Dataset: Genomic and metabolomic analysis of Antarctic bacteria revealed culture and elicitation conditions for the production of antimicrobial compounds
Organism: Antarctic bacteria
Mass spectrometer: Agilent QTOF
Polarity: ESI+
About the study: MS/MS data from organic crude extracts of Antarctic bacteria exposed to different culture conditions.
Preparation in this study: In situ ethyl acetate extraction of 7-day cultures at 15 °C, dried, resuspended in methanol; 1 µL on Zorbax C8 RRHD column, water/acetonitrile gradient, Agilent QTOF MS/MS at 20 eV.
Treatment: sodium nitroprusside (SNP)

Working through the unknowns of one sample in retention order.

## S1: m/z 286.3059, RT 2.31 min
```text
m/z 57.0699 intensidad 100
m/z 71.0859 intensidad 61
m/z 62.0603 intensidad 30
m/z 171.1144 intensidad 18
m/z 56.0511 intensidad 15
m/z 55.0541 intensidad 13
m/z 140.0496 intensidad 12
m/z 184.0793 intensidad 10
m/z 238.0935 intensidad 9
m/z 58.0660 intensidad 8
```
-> Ion C18H40NO+, likely [M+H]+ of C18H39NO; structure open. Estimated probability 0.70.
Peak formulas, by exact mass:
55.0541: C4H7+
57.0699: C4H9+
58.0660: C3H8N+
62.0603: C2H8NO+
71.0859: C5H11+

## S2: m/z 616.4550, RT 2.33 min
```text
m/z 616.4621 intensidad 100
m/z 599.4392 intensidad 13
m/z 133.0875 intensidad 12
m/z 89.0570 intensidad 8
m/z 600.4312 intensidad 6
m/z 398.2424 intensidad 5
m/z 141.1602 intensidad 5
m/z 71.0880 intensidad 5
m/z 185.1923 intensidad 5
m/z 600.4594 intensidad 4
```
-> Ion formula probably C30H66NO11+. This scan alone may not settle the call.

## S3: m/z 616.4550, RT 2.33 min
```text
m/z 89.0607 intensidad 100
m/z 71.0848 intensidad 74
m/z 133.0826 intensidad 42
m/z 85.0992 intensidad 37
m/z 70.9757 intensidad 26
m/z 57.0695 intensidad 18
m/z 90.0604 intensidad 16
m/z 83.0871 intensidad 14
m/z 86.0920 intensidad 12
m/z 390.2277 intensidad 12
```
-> Ion C30H66NO11+, likely [M+NH4]+ of C30H62O11; structure open. This scan alone may not settle the call. Estimated probability 0.82.
Peak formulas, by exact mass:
57.0695: C4H9+
71.0848: C5H11+
89.0607: C4H9O2+
Candidates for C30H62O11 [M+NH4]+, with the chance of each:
CCCCCCCCCCOCCOCCOCCOCCOCCOCCOCCOCCOCCOCCO: 0.35
CCCCCCOCCOCCOCCOCCOCCOCCOCCOCCOCCOCCOCCCC: 0.03
CCCCCCCCCCC(O)COCCOCCOCCOCCOCCOCCOCCOCCOCCO: 0.03
CCCCCCCCCCCCOOCCOCCOCCOCCOCCOCCOCCOCCOCCO: 0.03
CCCCCOCCOCCOCCOCCOCCOCCOCCOCCOCCOCCOCCCCC: 0.03
something else: 0.53

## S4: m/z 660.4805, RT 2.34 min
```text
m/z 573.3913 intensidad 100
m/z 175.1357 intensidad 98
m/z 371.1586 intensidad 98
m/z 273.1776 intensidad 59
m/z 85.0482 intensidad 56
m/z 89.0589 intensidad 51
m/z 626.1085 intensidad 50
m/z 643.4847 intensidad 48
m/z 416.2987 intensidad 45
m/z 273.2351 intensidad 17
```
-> Ion formula probably C32H70NO12+. This scan alone may not settle the call.

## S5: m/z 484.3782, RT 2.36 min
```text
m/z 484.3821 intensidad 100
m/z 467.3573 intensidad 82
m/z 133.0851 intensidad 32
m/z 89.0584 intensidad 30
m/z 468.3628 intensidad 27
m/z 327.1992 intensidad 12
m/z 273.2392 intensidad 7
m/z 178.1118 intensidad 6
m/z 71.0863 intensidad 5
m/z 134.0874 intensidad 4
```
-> Tentatively CCCCCCCCCCOCCOCCOCCOCCOCCOCCOCCO or a related isomer (C24H50O8, [M+NH4]+). Class: Organooxygen compounds. Estimated probability 0.55.
Peak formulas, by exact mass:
71.0863: C5H11+
89.0584: C4H9O2+
133.0851: C6H13O3+
327.1992: C14H31O8+
467.3573: C24H51O8+ loss of NH3
484.3821: precursor
Candidates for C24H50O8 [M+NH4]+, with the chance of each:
CCCCCCCCCCOCCOCCOCCOCCOCCOCCOCCO: 0.55
CC(C)CCCCCCCOCCOCCOCCOCCOCCOCCOCCO: 0.06
something else: 0.39

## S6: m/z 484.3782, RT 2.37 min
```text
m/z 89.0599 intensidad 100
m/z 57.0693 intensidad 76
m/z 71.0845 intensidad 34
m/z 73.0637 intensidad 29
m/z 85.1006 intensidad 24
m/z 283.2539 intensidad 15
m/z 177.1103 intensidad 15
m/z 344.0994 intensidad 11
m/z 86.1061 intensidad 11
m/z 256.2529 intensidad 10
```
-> Tentatively CCCCCCCCCCOCCOCCOCCOCCOCCOCCOCCO or a related isomer (C24H50O8, [M+NH4]+). Class: Organooxygen compounds. Estimated probability 0.57.
Peak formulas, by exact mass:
57.0693: C4H9+
71.0845: C5H11+
73.0637: C4H9O+
85.1006: C6H13+
89.0599: C4H9O2+
177.1103: C8H17O4+
Candidates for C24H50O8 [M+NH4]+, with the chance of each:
CCCCCCCCCCOCCOCCOCCOCCOCCOCCOCCO: 0.57
CC(C)CCCCCCCOCCOCCOCCOCCOCCOCCOCCO: 0.03
something else: 0.40

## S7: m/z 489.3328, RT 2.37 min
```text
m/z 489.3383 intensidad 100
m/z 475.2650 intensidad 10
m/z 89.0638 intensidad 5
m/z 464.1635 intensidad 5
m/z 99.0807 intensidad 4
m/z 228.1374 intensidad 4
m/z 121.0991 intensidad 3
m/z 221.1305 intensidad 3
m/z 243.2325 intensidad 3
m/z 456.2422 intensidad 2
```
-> The ion is C24H50NaO8+. Another ion of the same compound would help confirm this.

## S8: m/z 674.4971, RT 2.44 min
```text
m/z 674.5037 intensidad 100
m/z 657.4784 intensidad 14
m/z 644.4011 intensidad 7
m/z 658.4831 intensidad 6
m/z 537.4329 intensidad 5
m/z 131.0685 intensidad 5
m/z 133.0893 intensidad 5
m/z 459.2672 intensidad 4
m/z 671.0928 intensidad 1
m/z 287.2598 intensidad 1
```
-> Ion formula probably C33H72NO12+. Class: Organooxygen compounds. This scan alone may not settle the call. Estimated probability 0.88.
Peak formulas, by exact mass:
131.0685: C6H11O3+
537.4329: C29H61O8+
657.4784: C33H69O12+ loss of NH3
674.5037: precursor

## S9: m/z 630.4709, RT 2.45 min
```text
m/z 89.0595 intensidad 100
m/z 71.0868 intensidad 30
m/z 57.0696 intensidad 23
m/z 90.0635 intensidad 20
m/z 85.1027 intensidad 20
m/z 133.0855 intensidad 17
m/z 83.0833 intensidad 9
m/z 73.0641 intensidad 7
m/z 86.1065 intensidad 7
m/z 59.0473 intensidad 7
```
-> Tentatively CCCCCCCCCCCOCCOCCOCCOCCOCCOCCOCCOCCOCCOCCO or a related isomer (C31H64O11, [M+NH4]+). Class: Organooxygen compounds. Estimated probability 0.57.
Peak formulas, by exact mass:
57.0696: C4H9+
59.0473: C3H7O+
71.0868: C5H11+
73.0641: C4H9O+
89.0595: C4H9O2+
133.0855: C6H13O3+
Candidates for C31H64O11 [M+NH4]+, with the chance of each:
CCCCCCCCCCCOCCOCCOCCOCCOCCOCCOCCOCCOCCOCCO: 0.57
something else: 0.43

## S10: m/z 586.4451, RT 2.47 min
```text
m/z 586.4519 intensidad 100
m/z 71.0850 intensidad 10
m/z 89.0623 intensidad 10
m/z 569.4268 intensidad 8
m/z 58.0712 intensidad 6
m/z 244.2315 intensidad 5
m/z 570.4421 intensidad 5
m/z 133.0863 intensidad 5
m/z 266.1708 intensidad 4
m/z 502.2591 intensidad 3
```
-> The ion is C29H64NO10+. This scan alone may not settle the call.

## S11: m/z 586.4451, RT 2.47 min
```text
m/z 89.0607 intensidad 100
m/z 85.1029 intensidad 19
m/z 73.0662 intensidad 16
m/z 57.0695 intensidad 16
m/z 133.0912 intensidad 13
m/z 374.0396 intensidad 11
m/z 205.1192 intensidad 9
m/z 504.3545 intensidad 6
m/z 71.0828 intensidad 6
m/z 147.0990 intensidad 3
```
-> Ion C29H64NO10+, likely [M+NH4]+ of C29H60O10; structure open. This scan alone may not settle the call. Estimated probability 0.91.
Peak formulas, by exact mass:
57.0695: C4H9+
73.0662: C4H9O+
89.0607: C4H9O2+
Candidates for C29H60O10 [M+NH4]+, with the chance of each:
CCCCCCCCCCCOCCOCCOCCOCCOCCOCCOCCOCCOCCO: 0.38
something else: 0.62

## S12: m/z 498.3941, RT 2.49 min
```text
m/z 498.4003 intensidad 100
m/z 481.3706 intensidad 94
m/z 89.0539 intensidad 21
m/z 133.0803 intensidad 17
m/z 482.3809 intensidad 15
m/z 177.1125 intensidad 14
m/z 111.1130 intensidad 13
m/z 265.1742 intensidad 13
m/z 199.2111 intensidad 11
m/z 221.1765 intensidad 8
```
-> Ion C25H56NO8+, likely [M+NH4]+ of C25H52O8; structure open. Class: Organooxygen compounds. This scan alone may not settle the call. Estimated probability 0.87.
Peak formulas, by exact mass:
177.1125: C8H17O4+
481.3706: C25H53O8+ loss of NH3
498.4003: precursor
Candidates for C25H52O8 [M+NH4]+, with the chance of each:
CCCCCCCCCCCOCCOCCOCCOCCOCCOCCOCCO: 0.38
something else: 0.62

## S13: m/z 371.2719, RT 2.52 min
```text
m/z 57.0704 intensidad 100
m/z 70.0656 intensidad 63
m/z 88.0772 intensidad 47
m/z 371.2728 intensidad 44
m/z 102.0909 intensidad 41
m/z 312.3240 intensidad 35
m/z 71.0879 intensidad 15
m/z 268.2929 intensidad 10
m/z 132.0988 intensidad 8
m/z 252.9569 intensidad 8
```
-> Fragments with one fitting formula: 70.0656 C4H8N+, 57.0704 C4H9+.

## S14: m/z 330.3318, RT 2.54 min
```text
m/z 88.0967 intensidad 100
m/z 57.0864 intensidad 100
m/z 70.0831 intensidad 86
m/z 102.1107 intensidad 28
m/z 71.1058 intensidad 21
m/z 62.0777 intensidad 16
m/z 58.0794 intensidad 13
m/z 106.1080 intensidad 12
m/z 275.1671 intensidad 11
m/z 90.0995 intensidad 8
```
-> Ion formula probably C20H44NO2+. This scan alone may not settle the call. Some main peaks are unassigned, so the spectrum may be mixed.

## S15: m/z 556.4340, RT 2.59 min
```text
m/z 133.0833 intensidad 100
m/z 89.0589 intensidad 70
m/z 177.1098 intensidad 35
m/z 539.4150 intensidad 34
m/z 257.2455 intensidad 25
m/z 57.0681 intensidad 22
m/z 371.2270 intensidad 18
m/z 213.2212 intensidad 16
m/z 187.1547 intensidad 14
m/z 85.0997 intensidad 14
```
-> Ion C28H62NO9+, likely [M+NH4]+ of C28H58O9; structure open. Class: Organooxygen compounds. This scan alone may not settle the call. Estimated probability 0.92.
Peak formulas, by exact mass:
57.0681: C4H9+
85.0997: C6H13+
89.0589: C4H9O2+
177.1098: C8H17O4+
213.2212: C14H29O+
257.2455: C16H33O2+
371.2270: C16H35O9+
539.4150: C28H59O9+ loss of NH3
Candidates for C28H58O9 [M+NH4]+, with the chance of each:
Octaethylene glycol monododecyl ether, CCCCCCCCCCCCOCCOCCOCCOCCOCCOCCOCCOCCO: 0.41
CCCCCCOCCOCCOCCOCCOCCOCCOCCOCCOCCCCCC: 0.06
CCCCCCCOCCOCCOCCOCCOCCOCCOCCOCCOCCCCC: 0.05
CCCCCCCCCCCCC(O)COCCOCCOCCOCCOCCOCCOCCO: 0.04
something else: 0.44

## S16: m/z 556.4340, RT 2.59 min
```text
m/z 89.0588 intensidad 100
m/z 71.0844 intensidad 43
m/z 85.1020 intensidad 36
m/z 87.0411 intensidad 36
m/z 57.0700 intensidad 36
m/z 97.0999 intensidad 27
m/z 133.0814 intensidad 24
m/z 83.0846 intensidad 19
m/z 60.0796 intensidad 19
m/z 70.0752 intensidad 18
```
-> Ion C28H62NO9+, likely [M+NH4]+ of C28H58O9; structure open. Class: Organooxygen compounds. This scan alone may not settle the call. Estimated probability 0.92.
Peak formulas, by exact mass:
57.0700: C4H9+
71.0844: C5H11+
83.0846: C6H11+
85.1020: C6H13+
89.0588: C4H9O2+
97.0999: C7H13+
Candidates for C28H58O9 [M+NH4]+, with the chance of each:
Octaethylene glycol monododecyl ether, CCCCCCCCCCCCOCCOCCOCCOCCOCCOCCOCCOCCO: 0.41
CCCCCCOCCOCCOCCOCCOCCOCCOCCOCCOCCCCCC: 0.06
CCCCCCCOCCOCCOCCOCCOCCOCCOCCOCCOCCCCC: 0.05
CCCCCCCCCCCCC(O)COCCOCCOCCOCCOCCOCCOCCO: 0.04
something else: 0.44

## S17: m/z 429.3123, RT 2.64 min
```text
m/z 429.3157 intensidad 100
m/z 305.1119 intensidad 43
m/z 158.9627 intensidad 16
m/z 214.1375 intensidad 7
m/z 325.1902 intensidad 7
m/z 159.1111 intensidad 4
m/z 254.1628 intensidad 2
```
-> Ion formula probably C22H46NaO6+. Another ion of the same compound would help confirm this.

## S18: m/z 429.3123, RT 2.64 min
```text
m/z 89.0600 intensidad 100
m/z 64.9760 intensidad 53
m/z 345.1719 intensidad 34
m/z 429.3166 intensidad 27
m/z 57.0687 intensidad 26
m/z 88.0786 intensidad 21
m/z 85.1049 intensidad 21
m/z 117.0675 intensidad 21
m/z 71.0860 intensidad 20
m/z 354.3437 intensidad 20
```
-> Ion formula probably C22H46NaO6+. Another ion of the same compound would help confirm this. Estimated probability 0.75.
Peak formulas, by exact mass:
57.0687: C4H9+
71.0860: C5H11+
429.3166: precursor

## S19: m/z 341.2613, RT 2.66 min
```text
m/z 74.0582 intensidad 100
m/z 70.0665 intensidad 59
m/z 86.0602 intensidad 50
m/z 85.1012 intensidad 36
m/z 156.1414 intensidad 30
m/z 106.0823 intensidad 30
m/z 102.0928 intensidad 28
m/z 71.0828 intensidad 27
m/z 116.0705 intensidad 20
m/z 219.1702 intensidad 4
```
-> Fragments with one fitting formula: 116.0705 C5H10NO2+, 86.0602 C4H8NO+, 85.1012 C6H13+, 74.0582 C3H8NO+, 70.0665 C4H8N+. Candidate ion formulas, none certain: C19H37N2OS+ (score 0.24, explains 52%).

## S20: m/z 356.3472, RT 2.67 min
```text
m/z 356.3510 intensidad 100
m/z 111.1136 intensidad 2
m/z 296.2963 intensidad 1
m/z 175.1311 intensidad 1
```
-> Ion formula probably C18H42N7+.

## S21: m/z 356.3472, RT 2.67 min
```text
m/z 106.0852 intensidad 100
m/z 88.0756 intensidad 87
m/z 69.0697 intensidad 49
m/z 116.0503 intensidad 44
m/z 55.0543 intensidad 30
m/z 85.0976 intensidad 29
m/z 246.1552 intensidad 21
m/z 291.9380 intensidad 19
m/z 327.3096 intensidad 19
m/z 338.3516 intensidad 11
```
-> Ion formula probably C22H46NO2+. This scan alone may not settle the call. Estimated probability 0.70.
Peak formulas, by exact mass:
55.0543: C4H7+
69.0697: C5H9+
88.0756: C4H10NO+
106.0852: C4H12NO2+
Candidates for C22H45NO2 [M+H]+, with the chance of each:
18-morpholin-4-yloctadecan-1-ol, OCCCCCCCCCCCCCCCCCCN1CCOCC1: 0.09
something else: 0.91

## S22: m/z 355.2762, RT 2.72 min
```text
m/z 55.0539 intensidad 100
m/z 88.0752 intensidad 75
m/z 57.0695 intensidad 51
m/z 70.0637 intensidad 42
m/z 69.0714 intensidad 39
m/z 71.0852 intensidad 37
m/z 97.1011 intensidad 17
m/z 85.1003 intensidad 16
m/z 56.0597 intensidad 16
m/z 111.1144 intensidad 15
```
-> Likely siloxane background ion. This scan alone may not settle the call. Estimated probability 0.93.

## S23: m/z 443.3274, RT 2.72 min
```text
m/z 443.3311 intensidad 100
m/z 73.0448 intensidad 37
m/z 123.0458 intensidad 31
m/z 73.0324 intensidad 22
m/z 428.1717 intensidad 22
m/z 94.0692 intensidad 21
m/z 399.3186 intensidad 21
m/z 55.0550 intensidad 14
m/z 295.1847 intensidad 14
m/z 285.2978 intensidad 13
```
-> Likely siloxane background ion. This scan alone may not settle the call. Estimated probability 0.93.

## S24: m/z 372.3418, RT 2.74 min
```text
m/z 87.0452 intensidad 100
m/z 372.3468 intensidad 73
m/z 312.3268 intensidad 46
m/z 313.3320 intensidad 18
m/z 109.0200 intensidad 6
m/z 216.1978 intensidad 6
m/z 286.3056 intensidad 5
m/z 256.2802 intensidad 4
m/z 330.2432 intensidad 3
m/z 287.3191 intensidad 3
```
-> Tentatively 2-hexadecanoyloxyethyl-(2-hydroxyethyl)-dimethylazanium, CCCCCCCCCCCCCCCC(=O)OCC[N+](C)(C)CCO or a related isomer (C22H46NO3, [M]+). This scan alone may not settle the call. Estimated probability 0.63.
Peak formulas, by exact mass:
87.0452: C4H7O2+
312.3268: C20H42NO+ loss of C2H4O2
372.3468: precursor
Candidates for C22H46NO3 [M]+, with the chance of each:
2-hexadecanoyloxyethyl-(2-hydroxyethyl)-dimethylazanium, CCCCCCCCCCCCCCCC(=O)OCC[N+](C)(C)CCO: 0.63
something else: 0.37

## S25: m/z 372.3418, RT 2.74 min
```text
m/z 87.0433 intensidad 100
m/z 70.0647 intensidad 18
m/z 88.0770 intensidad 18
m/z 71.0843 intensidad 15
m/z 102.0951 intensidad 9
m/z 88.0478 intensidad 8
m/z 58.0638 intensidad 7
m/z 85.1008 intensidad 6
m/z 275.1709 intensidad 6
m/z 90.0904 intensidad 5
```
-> Ion formula probably C22H46NO3+. This scan alone may not settle the call. Estimated probability 0.72.
Peak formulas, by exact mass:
58.0638: C3H8N+
70.0647: C4H8N+
71.0843: C5H11+
85.1008: C6H13+
87.0433: C4H7O2+
88.0770: C4H10NO+
90.0904: C4H12NO+

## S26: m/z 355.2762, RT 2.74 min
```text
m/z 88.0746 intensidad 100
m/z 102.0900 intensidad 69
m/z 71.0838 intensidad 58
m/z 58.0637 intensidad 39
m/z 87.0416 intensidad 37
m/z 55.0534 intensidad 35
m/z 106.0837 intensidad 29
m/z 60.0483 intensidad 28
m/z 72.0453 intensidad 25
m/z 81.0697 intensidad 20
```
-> Likely siloxane background ion. This scan alone may not settle the call. Estimated probability 0.93.

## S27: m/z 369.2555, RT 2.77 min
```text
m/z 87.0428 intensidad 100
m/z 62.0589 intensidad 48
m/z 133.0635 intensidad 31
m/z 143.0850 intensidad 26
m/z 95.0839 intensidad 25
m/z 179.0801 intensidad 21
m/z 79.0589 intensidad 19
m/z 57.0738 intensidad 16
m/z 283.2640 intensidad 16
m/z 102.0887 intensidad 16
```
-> Fragments with one fitting formula: 87.0428 C4H7O2+, 62.0589 C2H8NO+. Candidate ion formulas, none certain: C20H37N2O2S+ (score 0.24, explains 65%).

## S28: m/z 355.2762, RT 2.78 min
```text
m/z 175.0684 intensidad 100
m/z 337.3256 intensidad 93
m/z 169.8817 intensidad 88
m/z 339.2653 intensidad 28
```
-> Likely siloxane background ion. This scan alone may not settle the call. Estimated probability 0.93.

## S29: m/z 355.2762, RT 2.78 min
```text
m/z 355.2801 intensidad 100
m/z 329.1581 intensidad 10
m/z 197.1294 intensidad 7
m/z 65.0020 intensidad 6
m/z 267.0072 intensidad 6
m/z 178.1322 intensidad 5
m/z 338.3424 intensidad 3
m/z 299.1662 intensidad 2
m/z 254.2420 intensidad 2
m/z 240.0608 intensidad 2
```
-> Likely siloxane background ion. This scan alone may not settle the call. Estimated probability 0.93.

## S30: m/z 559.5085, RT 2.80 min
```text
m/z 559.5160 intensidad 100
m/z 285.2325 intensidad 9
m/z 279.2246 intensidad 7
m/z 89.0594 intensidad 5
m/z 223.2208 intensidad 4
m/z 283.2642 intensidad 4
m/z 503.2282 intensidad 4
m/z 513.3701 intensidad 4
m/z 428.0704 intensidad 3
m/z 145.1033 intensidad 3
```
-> Fragments with one fitting formula: 89.0594 C4H9O2+.

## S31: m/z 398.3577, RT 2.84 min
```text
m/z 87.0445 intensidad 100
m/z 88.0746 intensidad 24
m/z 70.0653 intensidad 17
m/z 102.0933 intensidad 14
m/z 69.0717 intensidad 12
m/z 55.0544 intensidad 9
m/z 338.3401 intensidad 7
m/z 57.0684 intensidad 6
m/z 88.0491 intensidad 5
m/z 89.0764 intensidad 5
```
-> Ion formula probably C24H48NO3+. This scan alone may not settle the call. Estimated probability 0.60.
Peak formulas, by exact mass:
55.0544: C4H7+
57.0684: C4H9+
70.0653: C4H8N+
87.0445: C4H7O2+
88.0746: C4H10NO+
338.3401: C22H44NO+ loss of C2H4O2
Candidates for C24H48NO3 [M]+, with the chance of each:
CCCCCCCCC=CCCCCCCCC(=O)OCC[N+](C)(C)CCO: 0.25
something else: 0.75

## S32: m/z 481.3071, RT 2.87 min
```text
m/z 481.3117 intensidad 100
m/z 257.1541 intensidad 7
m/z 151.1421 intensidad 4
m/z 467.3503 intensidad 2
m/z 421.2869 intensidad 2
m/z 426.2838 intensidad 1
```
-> Tentatively CCCCCCCCCCCCCCCC(CC(=O)OC(CO)COC(C)=O)OC(C)=O or a related isomer (C25H46O7, [M+Na]+). This scan alone may not settle the call. Estimated probability 0.50.
Peak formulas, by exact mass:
257.1541: C17H21O2+
421.2869: C23H42NaO5+ loss of C2H4O2
481.3117: precursor
Candidates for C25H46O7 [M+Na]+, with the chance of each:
CCCCCCCCCCCCCCCC(CC(=O)OC(CO)COC(C)=O)OC(C)=O: 0.15
something else: 0.85

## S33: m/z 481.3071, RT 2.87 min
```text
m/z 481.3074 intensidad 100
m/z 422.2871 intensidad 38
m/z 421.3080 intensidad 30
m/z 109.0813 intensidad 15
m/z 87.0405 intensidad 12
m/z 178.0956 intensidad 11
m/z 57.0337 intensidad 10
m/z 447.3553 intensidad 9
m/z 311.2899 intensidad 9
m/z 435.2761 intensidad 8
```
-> The ion is C25H46NaO7+. This scan alone may not settle the call.

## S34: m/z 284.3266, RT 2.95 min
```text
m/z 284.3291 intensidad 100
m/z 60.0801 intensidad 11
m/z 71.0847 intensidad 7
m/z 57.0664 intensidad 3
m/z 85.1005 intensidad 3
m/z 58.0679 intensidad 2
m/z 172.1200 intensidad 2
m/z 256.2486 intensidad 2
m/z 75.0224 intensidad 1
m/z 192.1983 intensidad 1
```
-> Ion formula probably C19H42N+. Estimated probability 0.80.
Peak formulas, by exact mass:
60.0801: C3H10N+
71.0847: C5H11+
85.1005: C6H13+
284.3291: precursor
